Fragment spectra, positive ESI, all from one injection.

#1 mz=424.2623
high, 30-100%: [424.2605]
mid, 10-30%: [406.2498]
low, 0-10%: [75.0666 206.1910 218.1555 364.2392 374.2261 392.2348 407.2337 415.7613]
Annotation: C25H34N3O3+; most likely C25H33N3O3 as [M+H]+. No structure assigned. Estimated probability 0.72. tR 3444 s.
Peak assignments: 206.1910 = C14H24N+ | 218.1555 = C14H20NO+ | 364.2392 = C23H30N3O+ | 392.2348 = C24H30N3O2+ | 406.2498 = C25H32N3O2+ | 407.2337 = C25H31N2O3+ | 424.2605 = C25H34N3O3+ (precursor)
Candidates for C25H33N3O3 [M+H]+, with the chance of each: COC1=CC(c2ccc[nH]2)=NC1=Cc1ccc(CCCCCCCCCCC(=O)O)[nH]1 (0.15) | none of these (0.85)

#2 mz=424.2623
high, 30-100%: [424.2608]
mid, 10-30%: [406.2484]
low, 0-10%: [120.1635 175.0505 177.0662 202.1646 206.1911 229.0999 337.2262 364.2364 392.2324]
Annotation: C25H34N3O3+; most likely C25H33N3O3 as [M+H]+. No structure assigned. A better scan would help confirm this. Estimated probability 0.73. tR 3446 s.
Peak assignments: 175.0505 = C9H7N2O2+ | 177.0662 = C9H9N2O2+ | 206.1911 = C14H24N+ | 392.2324 = C24H30N3O2+ | 406.2484 = C25H32N3O2+ | 424.2608 = C25H34N3O3+ (precursor)

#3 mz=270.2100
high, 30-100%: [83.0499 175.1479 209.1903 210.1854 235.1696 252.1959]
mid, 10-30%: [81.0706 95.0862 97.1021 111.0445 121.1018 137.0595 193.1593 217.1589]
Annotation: No confident formula. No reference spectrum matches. tR 3447 s.

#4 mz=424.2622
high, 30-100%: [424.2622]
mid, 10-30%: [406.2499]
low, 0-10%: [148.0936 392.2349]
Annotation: C25H34N3O3+; most likely C25H33N3O3 as [M+H]+. No structure assigned. Estimated probability 0.79. tR 3449 s.
Peak assignments: 392.2349 = C24H30N3O2+ | 406.2499 = C25H32N3O2+ | 424.2622 = C25H34N3O3+ (precursor)

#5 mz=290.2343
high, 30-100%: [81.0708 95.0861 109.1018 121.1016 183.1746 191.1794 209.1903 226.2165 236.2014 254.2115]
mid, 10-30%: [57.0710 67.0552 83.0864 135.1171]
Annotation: C15H32NO4+; most likely C15H31NO4 as [M+H]+. No structure assigned. Estimated probability 0.88. tR 3449 s.
Peak assignments: 57.0710 = C4H9+ | 67.0552 = C5H7+ | 81.0708 = C6H9+ | 83.0864 = C6H11+ | 95.0861 = C7H11+ | 109.1018 = C8H13+ | 121.1016 = C9H13+ | 135.1171 = C10H15+ | 183.1746 = C12H23O+ | 191.1794 = C14H23+ | 209.1903 = C14H25O+ | 226.2165 = C14H28NO+ | 236.2014 = C15H26NO+ | 254.2115 = C15H28NO2+

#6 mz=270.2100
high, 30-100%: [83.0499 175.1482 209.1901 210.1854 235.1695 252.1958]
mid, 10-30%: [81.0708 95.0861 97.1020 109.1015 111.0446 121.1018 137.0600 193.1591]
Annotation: No confident formula. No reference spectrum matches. tR 3450 s.

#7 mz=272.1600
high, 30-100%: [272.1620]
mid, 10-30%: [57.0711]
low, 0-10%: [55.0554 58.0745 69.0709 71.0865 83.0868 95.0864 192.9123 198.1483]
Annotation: By mass alone: 95.0864 C7H11+, 71.0865 C5H11+, 69.0709 C5H9+. No confident formula. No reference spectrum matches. tR 3452 s.

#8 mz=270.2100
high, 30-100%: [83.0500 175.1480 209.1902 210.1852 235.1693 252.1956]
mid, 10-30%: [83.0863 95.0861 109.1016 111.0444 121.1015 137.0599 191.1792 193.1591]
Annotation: No confident formula. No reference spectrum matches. tR 3452 s.

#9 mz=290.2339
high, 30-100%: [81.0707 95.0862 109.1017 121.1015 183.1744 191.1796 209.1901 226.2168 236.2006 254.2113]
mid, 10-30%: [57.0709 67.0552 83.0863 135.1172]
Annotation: C15H32NO4+; most likely C15H31NO4 as [M+H]+. No structure assigned. Estimated probability 0.88. tR 3452 s.
Peak assignments: 57.0709 = C4H9+ | 67.0552 = C5H7+ | 81.0707 = C6H9+ | 83.0863 = C6H11+ | 95.0862 = C7H11+ | 109.1017 = C8H13+ | 121.1015 = C9H13+ | 135.1172 = C10H15+ | 183.1744 = C12H23O+ | 191.1796 = C14H23+ | 209.1901 = C14H25O+ | 226.2168 = C14H28NO+ | 236.2006 = C15H26NO+ | 254.2113 = C15H28NO2+

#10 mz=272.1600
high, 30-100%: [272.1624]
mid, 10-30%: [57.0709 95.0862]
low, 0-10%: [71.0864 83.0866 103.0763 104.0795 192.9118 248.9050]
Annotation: By mass alone: 103.0763 C5H11O2+, 95.0862 C7H11+, 83.0866 C6H11+, 71.0864 C5H11+, 57.0709 C4H9+. No confident formula. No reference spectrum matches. tR 3453 s.

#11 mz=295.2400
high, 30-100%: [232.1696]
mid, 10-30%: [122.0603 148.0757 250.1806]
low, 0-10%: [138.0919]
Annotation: Ion formula probably C17H31N2O2+. Estimated probability 0.85. tR 3454 s.
Peak assignments: 122.0603 = C7H8NO+ | 138.0919 = C8H12NO+ | 148.0757 = C9H10NO+ | 232.1696 = C15H22NO+ | 250.1806 = C15H24NO2+

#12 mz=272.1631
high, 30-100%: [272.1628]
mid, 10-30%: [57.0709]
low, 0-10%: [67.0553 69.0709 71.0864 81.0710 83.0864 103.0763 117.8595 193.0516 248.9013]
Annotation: C15H23NNaO2+; most likely C15H23NO2 as [M+Na]+. No structure assigned. Another ion of the same compound would help confirm this. Estimated probability 0.88. tR 3455 s.
Peak assignments: 57.0709 = C4H9+ | 67.0553 = C5H7+ | 69.0709 = C5H9+ | 71.0864 = C5H11+ | 81.0710 = C6H9+ | 83.0864 = C6H11+ | 103.0763 = C5H11O2+ | 272.1628 = C15H23NNaO2+ (precursor)

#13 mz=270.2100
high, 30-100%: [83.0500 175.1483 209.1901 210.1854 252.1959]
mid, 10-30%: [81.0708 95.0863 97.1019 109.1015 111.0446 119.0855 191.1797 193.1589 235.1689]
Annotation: No confident formula. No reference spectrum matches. tR 3455 s.

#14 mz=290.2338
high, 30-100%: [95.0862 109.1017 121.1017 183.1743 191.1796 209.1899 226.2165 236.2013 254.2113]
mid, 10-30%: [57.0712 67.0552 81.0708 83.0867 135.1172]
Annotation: C15H32NO4+; most likely C15H31NO4 as [M+H]+. No structure assigned. Estimated probability 0.88. tR 3455 s.
Peak assignments: 67.0552 = C5H7+ | 81.0708 = C6H9+ | 83.0867 = C6H11+ | 95.0862 = C7H11+ | 109.1017 = C8H13+ | 121.1017 = C9H13+ | 135.1172 = C10H15+ | 183.1743 = C12H23O+ | 191.1796 = C14H23+ | 209.1899 = C14H25O+ | 226.2165 = C14H28NO+ | 236.2013 = C15H26NO+ | 254.2113 = C15H28NO2+

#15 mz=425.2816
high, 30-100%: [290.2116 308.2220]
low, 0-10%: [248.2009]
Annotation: C26H37N2O3+; most likely C26H36N2O3 as [M+H]+. No structure assigned. Estimated probability 0.89. tR 3455 s.
Peak assignments: 248.2009 = C16H26NO+ | 290.2116 = C18H28NO2+ | 308.2220 = C18H30NO3+

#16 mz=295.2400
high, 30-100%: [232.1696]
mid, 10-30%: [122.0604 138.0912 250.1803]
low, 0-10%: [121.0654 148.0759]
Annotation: Ion formula probably C17H31N2O2+. Estimated probability 0.85. tR 3455 s.
Peak assignments: 121.0654 = C8H9O+ | 122.0604 = C7H8NO+ | 138.0912 = C8H12NO+ | 148.0759 = C9H10NO+ | 232.1696 = C15H22NO+ | 250.1803 = C15H24NO2+

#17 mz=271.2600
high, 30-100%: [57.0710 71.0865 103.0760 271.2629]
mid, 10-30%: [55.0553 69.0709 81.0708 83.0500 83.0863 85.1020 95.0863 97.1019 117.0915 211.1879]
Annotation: By mass alone: 71.0865 C5H11+, 69.0709 C5H9+, 57.0710 C4H9+, 55.0553 C4H7+. No confident formula. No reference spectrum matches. tR 3456 s.

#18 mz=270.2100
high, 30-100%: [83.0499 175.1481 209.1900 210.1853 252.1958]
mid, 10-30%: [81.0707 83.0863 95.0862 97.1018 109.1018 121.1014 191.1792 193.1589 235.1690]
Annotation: No confident formula. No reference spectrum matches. tR 3456 s.

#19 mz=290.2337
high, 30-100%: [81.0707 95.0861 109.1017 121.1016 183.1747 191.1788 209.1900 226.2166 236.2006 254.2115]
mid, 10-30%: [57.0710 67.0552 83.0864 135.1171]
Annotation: C15H32NO4+; most likely C15H31NO4 as [M+H]+. No structure assigned. Estimated probability 0.88. tR 3456 s.
Peak assignments: 57.0710 = C4H9+ | 67.0552 = C5H7+ | 81.0707 = C6H9+ | 83.0864 = C6H11+ | 95.0861 = C7H11+ | 109.1017 = C8H13+ | 121.1016 = C9H13+ | 135.1171 = C10H15+ | 183.1747 = C12H23O+ | 209.1900 = C14H25O+ | 226.2166 = C14H28NO+ | 236.2006 = C15H26NO+ | 254.2115 = C15H28NO2+

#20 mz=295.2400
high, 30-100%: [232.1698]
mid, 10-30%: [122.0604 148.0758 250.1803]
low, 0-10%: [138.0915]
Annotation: Ion formula probably C17H31N2O2+. Estimated probability 0.85. tR 3456 s.
Peak assignments: 122.0604 = C7H8NO+ | 138.0915 = C8H12NO+ | 148.0758 = C9H10NO+ | 232.1698 = C15H22NO+ | 250.1803 = C15H24NO2+

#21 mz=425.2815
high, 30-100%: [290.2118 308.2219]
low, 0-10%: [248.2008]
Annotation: C26H37N2O3+; most likely C26H36N2O3 as [M+H]+. No structure assigned. Estimated probability 0.89. tR 3456 s.
Peak assignments: 248.2008 = C16H26NO+ | 290.2118 = C18H28NO2+ | 308.2219 = C18H30NO3+

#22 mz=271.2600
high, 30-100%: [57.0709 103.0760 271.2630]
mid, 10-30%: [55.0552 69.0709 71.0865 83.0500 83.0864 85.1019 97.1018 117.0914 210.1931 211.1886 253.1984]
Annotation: By mass alone: 71.0865 C5H11+, 69.0709 C5H9+, 57.0709 C4H9+, 55.0552 C4H7+. No confident formula. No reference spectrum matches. tR 3457 s.

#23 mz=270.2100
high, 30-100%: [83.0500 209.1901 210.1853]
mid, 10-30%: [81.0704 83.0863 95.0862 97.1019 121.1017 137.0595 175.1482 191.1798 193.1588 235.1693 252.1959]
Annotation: No confident formula. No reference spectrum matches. tR 3457 s.

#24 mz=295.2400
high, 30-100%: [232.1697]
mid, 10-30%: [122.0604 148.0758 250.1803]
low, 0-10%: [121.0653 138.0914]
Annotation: Ion formula probably C17H31N2O2+. Estimated probability 0.85. tR 3458 s.
Peak assignments: 121.0653 = C8H9O+ | 122.0604 = C7H8NO+ | 138.0914 = C8H12NO+ | 148.0758 = C9H10NO+ | 232.1697 = C15H22NO+ | 250.1803 = C15H24NO2+

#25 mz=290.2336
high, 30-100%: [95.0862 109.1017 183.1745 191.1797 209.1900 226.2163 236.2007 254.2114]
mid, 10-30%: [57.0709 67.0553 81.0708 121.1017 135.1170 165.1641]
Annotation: C15H32NO4+; most likely C15H31NO4 as [M+H]+. No structure assigned. Estimated probability 0.88. tR 3458 s.
Peak assignments: 57.0709 = C4H9+ | 67.0553 = C5H7+ | 81.0708 = C6H9+ | 95.0862 = C7H11+ | 109.1017 = C8H13+ | 121.1017 = C9H13+ | 135.1170 = C10H15+ | 165.1641 = C12H21+ | 183.1745 = C12H23O+ | 191.1797 = C14H23+ | 209.1900 = C14H25O+ | 226.2163 = C14H28NO+ | 236.2007 = C15H26NO+ | 254.2114 = C15H28NO2+

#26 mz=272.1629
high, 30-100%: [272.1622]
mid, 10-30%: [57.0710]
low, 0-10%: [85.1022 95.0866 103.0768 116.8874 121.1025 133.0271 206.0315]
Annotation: C15H23NNaO2+; most likely C15H23NO2 as [M+Na]+. No structure assigned. Another ion of the same compound would help confirm this. Estimated probability 0.88. tR 3459 s.
Peak assignments: 57.0710 = C4H9+ | 85.1022 = C6H13+ | 95.0866 = C7H11+ | 121.1025 = C9H13+ | 133.0271 = C6H6NaO2+ | 272.1622 = C15H23NNaO2+ (precursor)

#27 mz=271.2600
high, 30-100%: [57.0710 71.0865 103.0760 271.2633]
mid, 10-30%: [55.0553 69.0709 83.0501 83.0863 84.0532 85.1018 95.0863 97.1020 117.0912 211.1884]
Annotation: By mass alone: 71.0865 C5H11+, 69.0709 C5H9+, 57.0710 C4H9+, 55.0553 C4H7+. No confident formula. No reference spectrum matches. tR 3459 s.

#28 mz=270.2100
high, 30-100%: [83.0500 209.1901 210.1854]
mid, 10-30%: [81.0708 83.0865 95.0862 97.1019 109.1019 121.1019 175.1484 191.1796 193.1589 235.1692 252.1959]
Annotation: No confident formula. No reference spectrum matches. tR 3459 s.

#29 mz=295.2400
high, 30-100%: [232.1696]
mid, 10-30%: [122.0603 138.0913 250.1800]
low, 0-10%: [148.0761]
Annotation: Ion formula probably C17H31N2O2+. Estimated probability 0.85. tR 3459 s.
Peak assignments: 122.0603 = C7H8NO+ | 138.0913 = C8H12NO+ | 148.0761 = C9H10NO+ | 232.1696 = C15H22NO+ | 250.1800 = C15H24NO2+

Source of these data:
Source: Streptomyces coelicolor
Acquired on: Diones UltiMate 3000
Preparation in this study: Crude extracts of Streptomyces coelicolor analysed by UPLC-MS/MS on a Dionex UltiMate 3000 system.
Data set: Streptomyces data August 2019
